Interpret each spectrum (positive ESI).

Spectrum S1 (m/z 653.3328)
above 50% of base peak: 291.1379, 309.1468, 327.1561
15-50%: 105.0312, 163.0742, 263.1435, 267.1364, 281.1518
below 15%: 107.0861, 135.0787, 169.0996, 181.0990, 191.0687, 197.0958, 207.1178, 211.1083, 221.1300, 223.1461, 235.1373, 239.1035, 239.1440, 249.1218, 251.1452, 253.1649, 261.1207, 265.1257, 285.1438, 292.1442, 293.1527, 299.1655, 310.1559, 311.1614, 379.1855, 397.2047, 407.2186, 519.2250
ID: Best ion formula, uncertain: C37H49O10+. Class: Prenol lipids. Confidence 0.76. Observed at 528 s.
Peak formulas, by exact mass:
107.0861: C8H11+
163.0742: C10H11O2+
197.0958: C14H13O+
207.1178: C16H15+
239.1440: C17H19O+
253.1649: C11H25O6+
263.1435: C19H19O+
267.1364: C18H19O2+
281.1518: C19H21O2+
291.1379: C20H19O2+
293.1527: C20H21O2+
299.1655: C19H23O3+
309.1468: C20H21O3+
397.2047: C17H33O10+
407.2186: C26H31O4+
519.2250: C27H35O10+

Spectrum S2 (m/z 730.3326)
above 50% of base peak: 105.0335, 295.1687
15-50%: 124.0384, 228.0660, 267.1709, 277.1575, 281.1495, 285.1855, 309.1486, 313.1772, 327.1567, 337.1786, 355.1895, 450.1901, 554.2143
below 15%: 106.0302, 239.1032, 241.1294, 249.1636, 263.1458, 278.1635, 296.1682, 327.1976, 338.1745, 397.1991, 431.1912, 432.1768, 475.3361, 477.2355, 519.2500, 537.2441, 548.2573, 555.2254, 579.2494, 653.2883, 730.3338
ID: Tentative formulas, best first: C40H48N3O10+ (97% of fragment height). Observed at 527 s.

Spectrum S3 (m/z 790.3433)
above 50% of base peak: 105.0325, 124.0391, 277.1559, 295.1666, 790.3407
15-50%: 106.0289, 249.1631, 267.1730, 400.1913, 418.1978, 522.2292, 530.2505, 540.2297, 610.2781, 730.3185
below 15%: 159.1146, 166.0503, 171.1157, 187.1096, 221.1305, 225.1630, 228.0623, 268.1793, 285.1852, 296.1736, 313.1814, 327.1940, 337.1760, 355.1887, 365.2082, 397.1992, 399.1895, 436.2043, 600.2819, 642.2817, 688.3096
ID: Ion C43H52NO13+, likely [M+H]+ of C43H51NO13; structure open. Confidence 0.94. Observed at 543 s.
Peak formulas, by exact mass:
105.0325: C7H5O+
106.0289: C6H4NO+
124.0391: C6H6NO2+
166.0503: C8H8NO3+
171.1157: C13H15+
225.1630: C17H21+
249.1631: C19H21+
267.1730: C19H23O+
285.1852: C19H25O2+
313.1814: C20H25O3+
327.1940: C21H27O3+
355.1887: C22H27O4+
365.2082: C24H29O3+
397.1992: C24H29O5+
400.1913: C26H26NO3+
418.1978: C23H30O7+•
436.2043: C15H34NO13+
600.2819: C32H42NO10+
610.2781: C37H40NO7+
688.3096: C39H46NO10+
730.3185: C41H48NO11+ (loss of C2H4O2)
790.3407: precursor

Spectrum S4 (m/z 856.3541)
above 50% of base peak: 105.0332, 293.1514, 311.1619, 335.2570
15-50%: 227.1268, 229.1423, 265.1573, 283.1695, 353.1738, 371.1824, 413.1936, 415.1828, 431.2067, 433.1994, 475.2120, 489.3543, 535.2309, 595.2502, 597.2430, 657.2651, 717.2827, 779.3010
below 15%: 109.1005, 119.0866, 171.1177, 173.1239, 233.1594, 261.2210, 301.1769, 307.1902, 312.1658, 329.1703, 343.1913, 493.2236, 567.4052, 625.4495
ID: Best ion formula, uncertain: C47H54NO14+. Confidence 0.51. Observed at 531 s.
Peak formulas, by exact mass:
105.0332: C7H5O+
109.1005: C8H13+
119.0866: C9H11+
171.1177: C13H15+
227.1268: C12H19O4+
229.1423: C12H21O4+
261.2210: C18H29O+
265.1573: C19H21O+
283.1695: C19H23O2+
293.1514: C20H21O2+
307.1902: C18H27O4+
311.1619: C20H23O3+
335.2570: C21H35O3+
343.1913: C21H27O4+
353.1738: C22H25O4+
371.1824: C22H27O5+
413.1936: C24H29O6+
415.1828: C16H31O12+
431.2067: C24H31O7+
433.1994: C27H29O5+
475.2120: C29H31O6+
493.2236: C29H33O7+
535.2309: C31H35O8+
595.2502: C33H39O10+
597.2430: C28H39NO13+•
657.2651: C38H41O10+
717.2827: C39H43NO12+•
779.3010: C45H47O12+ (loss of C2H7NO2)

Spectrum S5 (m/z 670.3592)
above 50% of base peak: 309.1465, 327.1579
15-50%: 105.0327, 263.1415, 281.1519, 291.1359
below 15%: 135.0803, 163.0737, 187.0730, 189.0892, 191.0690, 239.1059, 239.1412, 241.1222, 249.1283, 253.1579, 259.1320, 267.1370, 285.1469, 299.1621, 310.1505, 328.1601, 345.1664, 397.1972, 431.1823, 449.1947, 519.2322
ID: Best ion formula, uncertain: C37H52NO10+. Confidence 0.58. Observed at 523 s.
Peak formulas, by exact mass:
105.0327: C7H5O+
135.0803: C9H11O+
191.0690: C11H11O3+
239.1059: C16H15O2+
239.1412: C17H19O+
241.1222: C16H17O2+
249.1283: C18H17O+
253.1579: C18H21O+
259.1320: C16H19O3+
263.1415: C19H19O+
267.1370: C18H19O2+
281.1519: C19H21O2+
285.1469: C18H21O3+
291.1359: C20H19O2+
299.1621: C19H23O3+
309.1465: C20H21O3+
327.1579: C20H23O4+
345.1664: C27H21+
449.1947: C27H29O6+

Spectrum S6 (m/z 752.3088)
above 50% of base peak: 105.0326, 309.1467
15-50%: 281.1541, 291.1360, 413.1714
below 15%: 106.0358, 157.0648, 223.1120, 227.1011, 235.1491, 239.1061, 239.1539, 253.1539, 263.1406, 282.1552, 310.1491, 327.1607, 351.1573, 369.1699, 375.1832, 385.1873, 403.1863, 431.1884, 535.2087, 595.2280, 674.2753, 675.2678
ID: Tentative formulas, best first: C29H55NO19P+ (96% of fragment height). Observed at 537 s.

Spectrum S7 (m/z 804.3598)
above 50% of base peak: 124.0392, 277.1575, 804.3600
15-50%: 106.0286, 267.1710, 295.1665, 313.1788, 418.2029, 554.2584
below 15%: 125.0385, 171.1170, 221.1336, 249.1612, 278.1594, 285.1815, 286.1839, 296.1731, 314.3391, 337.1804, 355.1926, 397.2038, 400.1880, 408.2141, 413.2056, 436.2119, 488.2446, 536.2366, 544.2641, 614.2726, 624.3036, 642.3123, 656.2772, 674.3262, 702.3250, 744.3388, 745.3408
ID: Mass differences fit C2H4O2 to 744.3388. Fragments with one fitting formula: 171.1170 C13H15+. Observed at 546 s.

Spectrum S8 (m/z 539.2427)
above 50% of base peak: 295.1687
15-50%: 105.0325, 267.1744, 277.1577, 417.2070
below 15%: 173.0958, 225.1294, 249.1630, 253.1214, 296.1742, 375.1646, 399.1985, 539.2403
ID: [M+H-H2O]+ of C34H36O7; a weak lead is Ingenol 3,20-dibenzoate, CC1=CC23C(=O)C(C=C(COC(=O)c4ccccc4)C(O)C2(O)C1OC(=O)c1ccccc1)C1C(CC3C)C1(C)C or something close to it. Confidence 0.50. Observed at 529 s.
Peak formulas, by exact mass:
105.0325: C7H5O+
173.0958: C12H13O+
249.1630: C19H21+
253.1214: C17H17O2+
267.1744: C19H23O+
277.1577: C20H21O+
295.1687: C20H23O2+
399.1985: C27H27O3+
417.2070: C27H29O4+
539.2403: precursor
Ranked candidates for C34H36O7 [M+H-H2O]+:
0.16 Ingenol 3,20-dibenzoate, CC1=CC23C(=O)C(C=C(COC(=O)c4ccccc4)C(O)C2(O)C1OC(=O)c1ccccc1)C1C(CC3C)C1(C)C
0.06 CC1=CC23C(=O)C(C=C(CO)C(O)C2(OC(=O)c2ccccc2)C1OC(=O)c1ccccc1)C1C(CC3C)C1(C)C
0.03 CC1=CC23C(=O)C(C=C(C)C(OC(=O)c4ccccc4)C2(O)C1O)C1C(CC3C)C1(C)COC(=O)c1ccccc1
0.75 something else

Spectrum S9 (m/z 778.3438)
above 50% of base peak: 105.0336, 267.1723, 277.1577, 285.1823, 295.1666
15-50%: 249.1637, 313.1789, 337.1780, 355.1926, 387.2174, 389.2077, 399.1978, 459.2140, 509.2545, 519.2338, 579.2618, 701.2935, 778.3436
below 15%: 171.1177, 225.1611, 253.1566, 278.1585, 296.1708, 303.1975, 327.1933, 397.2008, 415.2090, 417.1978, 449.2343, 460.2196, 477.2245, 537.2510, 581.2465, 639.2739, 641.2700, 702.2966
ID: Composition C42H52NO13+; not identified further. Confidence 1.00. Observed at 546 s.
Peak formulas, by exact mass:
105.0336: C7H5O+
171.1177: C13H15+
249.1637: C19H21+
267.1723: C19H23O+
277.1577: C20H21O+
313.1789: C20H25O3+
327.1933: C21H27O3+
337.1780: C22H25O3+
387.2174: C23H31O5+
397.2008: C24H29O5+
415.2090: C24H31O6+
417.1978: C16H33O12+
449.2343: C28H33O5+
459.2140: C29H31O5+
477.2245: C29H33O6+
509.2545: C30H37O7+
519.2338: C31H35O7+
641.2700: C38H41O9+
701.2935: C40H45O11+ (loss of C2H7NO2)
778.3436: precursor

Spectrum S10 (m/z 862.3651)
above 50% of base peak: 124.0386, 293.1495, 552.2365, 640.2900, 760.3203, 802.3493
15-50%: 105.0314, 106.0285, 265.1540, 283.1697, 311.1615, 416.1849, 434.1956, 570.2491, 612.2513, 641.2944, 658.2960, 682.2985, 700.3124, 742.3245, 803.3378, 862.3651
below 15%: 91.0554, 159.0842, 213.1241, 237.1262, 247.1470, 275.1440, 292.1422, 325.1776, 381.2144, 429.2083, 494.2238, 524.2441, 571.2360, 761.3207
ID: Mass differences fit C2H4O2 to 802.3493, C6H10O5 to 700.3124, C6H12O6 to 682.2985. Fragments with one fitting formula: 91.0554 C7H7+. Observed at 526 s.

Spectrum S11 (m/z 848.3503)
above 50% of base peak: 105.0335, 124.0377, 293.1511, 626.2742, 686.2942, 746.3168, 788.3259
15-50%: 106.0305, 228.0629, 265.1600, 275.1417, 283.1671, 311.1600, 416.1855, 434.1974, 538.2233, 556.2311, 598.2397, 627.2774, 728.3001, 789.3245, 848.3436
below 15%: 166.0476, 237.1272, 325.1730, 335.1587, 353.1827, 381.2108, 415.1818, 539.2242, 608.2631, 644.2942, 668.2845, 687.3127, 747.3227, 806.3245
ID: Mass differences fit C2H4O2 to 788.3259, C6H10O5 to 686.2942, C6H12O6 to 668.2845. Observed at 530 s.

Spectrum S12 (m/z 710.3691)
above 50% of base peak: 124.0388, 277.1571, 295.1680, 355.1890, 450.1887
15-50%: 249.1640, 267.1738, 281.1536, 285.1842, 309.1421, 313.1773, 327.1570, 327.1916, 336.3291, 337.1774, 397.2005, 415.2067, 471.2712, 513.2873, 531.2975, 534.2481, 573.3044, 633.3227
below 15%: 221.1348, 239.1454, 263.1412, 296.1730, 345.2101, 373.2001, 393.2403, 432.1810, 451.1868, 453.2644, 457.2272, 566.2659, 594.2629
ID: Tentative formulas, best first: C43H52NO8+ (92% of fragment height). Observed at 543 s.

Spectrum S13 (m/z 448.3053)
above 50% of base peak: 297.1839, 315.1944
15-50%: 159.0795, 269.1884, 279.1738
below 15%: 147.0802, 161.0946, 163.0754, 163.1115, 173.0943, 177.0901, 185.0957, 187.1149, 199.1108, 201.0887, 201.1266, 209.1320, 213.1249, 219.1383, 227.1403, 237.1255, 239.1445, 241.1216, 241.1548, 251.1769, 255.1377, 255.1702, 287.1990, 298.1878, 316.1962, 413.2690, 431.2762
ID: Ion C26H42NO5+, likely [M+NH4]+ of C26H38O5; structure open. Some main peaks are unassigned, so the spectrum may be mixed. Observed at 526 s.

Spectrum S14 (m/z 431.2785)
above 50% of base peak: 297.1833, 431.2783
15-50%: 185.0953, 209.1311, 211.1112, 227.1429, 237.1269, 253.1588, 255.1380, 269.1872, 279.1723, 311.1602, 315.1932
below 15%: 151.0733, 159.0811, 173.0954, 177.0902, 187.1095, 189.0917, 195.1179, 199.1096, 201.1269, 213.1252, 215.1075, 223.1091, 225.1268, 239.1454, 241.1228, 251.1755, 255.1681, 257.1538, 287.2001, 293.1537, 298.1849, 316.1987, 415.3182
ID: Best ion formula, uncertain: C26H39O5+. Confidence 0.71. Observed at 524 s.
Peak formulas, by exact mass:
159.0811: C11H11O+
173.0954: C12H13O+
177.0902: C11H13O2+
185.0953: C13H13O+
189.0917: C12H13O2+
195.1179: C15H15+
201.1269: C14H17O+
209.1311: C16H17+
211.1112: C15H15O+
215.1075: C14H15O2+
225.1268: C16H17O+
227.1429: C16H19O+
237.1269: C17H17O+
241.1228: C16H17O2+
253.1588: C18H21O+
255.1380: C17H19O2+
257.1538: C17H21O2+
287.2001: C19H27O2+
297.1833: C20H25O2+
315.1932: C20H27O3+
431.2783: precursor

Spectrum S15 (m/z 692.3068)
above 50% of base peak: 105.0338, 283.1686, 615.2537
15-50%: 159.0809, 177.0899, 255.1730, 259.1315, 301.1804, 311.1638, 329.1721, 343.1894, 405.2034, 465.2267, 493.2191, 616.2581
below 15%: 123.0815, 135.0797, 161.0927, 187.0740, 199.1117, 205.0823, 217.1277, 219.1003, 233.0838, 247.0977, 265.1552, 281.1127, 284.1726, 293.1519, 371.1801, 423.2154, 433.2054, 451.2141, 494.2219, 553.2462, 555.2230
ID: Best ion formula, uncertain: C38H46NO11+. Confidence 0.58. Observed at 540 s.
Peak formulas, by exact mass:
105.0338: C7H5O+
123.0815: C8H11O+
135.0797: C9H11O+
159.0809: C11H11O+
177.0899: C11H13O2+
187.0740: C12H11O2+
199.1117: C14H15O+
219.1003: C13H15O3+
247.0977: C14H15O4+
255.1730: C18H23O+
259.1315: C16H19O3+
283.1686: C19H23O2+
293.1519: C20H21O2+
301.1804: C19H25O3+
311.1638: C20H23O3+
329.1721: C20H25O4+
343.1894: C21H27O4+
371.1801: C29H23+
405.2034: C26H29O4+
423.2154: C26H31O5+
433.2054: C20H33O10+
465.2267: C28H33O6+
493.2191: C29H33O7+
555.2230: C30H35O10+

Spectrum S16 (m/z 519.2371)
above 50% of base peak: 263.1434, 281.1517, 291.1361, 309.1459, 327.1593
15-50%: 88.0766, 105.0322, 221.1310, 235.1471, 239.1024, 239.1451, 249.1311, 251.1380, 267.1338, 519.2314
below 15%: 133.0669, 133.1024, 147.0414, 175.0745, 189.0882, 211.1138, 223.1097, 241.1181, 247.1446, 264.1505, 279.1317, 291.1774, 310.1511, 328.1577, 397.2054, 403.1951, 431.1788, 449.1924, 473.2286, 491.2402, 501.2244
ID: Best ion formula, uncertain: C31H35O7+. Confidence 0.60. Observed at 530 s.
Peak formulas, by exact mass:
105.0322: C7H5O+
133.1024: C10H13+
175.0745: C11H11O2+
221.1310: C17H17+
235.1471: C18H19+
263.1434: C19H19O+
281.1517: C19H21O2+
291.1361: C20H19O2+
327.1593: C20H23O4+
449.1924: C27H29O6+ (loss of C4H6O)
473.2286: C30H33O5+ (loss of CH2O2)
491.2402: C30H35O6+ (loss of CO)
501.2244: C31H33O6+ (loss of H2O)

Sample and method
Organism: Euphorbia cyparissias
MS platform: Maxis II q-TOF
Preparation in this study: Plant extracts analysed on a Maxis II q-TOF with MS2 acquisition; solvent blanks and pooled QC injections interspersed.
Study: Various plant parts
Keywords: Euphorbia, LC-MS
